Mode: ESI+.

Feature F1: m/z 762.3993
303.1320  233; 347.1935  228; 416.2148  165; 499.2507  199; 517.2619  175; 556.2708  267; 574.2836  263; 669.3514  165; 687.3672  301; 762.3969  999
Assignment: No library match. No confident formula. Mass differences fit C2H5NO2 to 687.3672. Elutes at 3.5 min.

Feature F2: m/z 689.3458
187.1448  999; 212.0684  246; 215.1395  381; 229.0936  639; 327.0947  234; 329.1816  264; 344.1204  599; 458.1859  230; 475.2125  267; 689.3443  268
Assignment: C28H49N8O12+; most likely C28H48N8O12 as [M+H]+. No structure assigned. Estimated probability 0.77. Elutes at 3.6 min.
Assigned peaks: 689.3443 C28H49N8O12+ (precursor) | 215.1395 C10H19N2O3+ | 212.0684 C9H6N7+ | 187.1448 C9H19N2O2+

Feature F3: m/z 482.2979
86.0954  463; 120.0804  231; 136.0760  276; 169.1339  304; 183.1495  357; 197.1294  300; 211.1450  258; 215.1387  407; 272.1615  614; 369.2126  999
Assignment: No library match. No confident formula. By mass alone: 169.1339 C9H17N2O+, 136.0760 C8H10NO+, 120.0804 C8H10N+. Elutes at 3.6 min.

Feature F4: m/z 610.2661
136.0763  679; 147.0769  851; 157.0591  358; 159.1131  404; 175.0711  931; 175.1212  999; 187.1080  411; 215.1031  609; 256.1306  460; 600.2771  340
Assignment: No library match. No confident formula. By mass alone: 136.0763 C8H10NO+. Elutes at 3.7 min.

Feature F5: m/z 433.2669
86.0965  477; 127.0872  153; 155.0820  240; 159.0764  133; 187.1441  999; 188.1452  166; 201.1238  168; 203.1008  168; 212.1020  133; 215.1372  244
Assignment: C19H37N4O7+; most likely C19H36N4O7 as [M+H]+. No structure assigned. Class: Polypeptides. A better scan would help confirm this. Estimated probability 0.92. Elutes at 3.7 min.
Assigned peaks: 212.1020 C9H14N3O3+ | 201.1238 C9H17N2O3+ | 187.1441 C9H19N2O2+ | 159.0764 C6H11N2O3+ | 155.0820 C7H11N2O2+ | 127.0872 C6H11N2O+ | 86.0965 C5H12N+

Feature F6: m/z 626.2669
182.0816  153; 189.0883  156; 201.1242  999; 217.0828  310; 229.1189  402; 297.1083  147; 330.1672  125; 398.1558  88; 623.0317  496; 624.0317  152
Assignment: [M+H]+ of C27H39N5O12; a weak lead is CC(C)CC(NC(=O)C(N)CC(=O)O)C(=O)NC(C(=O)NC(CC(=O)O)C(=O)NC(Cc1ccc(O)cc1)C(=O)O)C(C)O or something close to it. Class: Polypeptides. Estimated probability 0.56. Elutes at 3.7 min.
Assigned peaks: 398.1558 C17H24N3O8+ | 297.1083 C13H17N2O6+ | 229.1189 C10H17N2O4+ | 217.0828 C8H13N2O5+ | 201.1242 C9H17N2O3+ | 182.0816 C9H12NO3+
Ranked candidates for C27H39N5O12 [M+H]+: CC(C)CC(NC(=O)C(N)CC(=O)O)C(=O)NC(C(=O)NC(CC(=O)O)C(=O)NC(Cc1ccc(O)cc1)C(=O)O)C(C)O 56% | other 44%

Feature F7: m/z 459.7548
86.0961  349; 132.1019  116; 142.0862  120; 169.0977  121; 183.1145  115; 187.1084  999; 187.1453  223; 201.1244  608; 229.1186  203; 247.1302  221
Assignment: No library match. No confident formula. By mass alone: 86.0961 C5H12N+. Elutes at 3.7 min.

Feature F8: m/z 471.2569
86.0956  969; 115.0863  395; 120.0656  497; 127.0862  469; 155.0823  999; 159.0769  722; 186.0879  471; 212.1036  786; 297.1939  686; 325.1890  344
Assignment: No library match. No confident formula. By mass alone: 120.0656 C4H10NO3+, 115.0863 C5H11N2O+, 86.0956 C5H12N+. Elutes at 3.7 min.

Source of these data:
Organism: Kyphosus vaigiensis
Mass spectrometer: maXis
Preparation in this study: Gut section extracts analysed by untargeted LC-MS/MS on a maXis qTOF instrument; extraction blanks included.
Material: gut (foregut or midgut)
Setting: farmed
Treatment: Sargassum diet
Study: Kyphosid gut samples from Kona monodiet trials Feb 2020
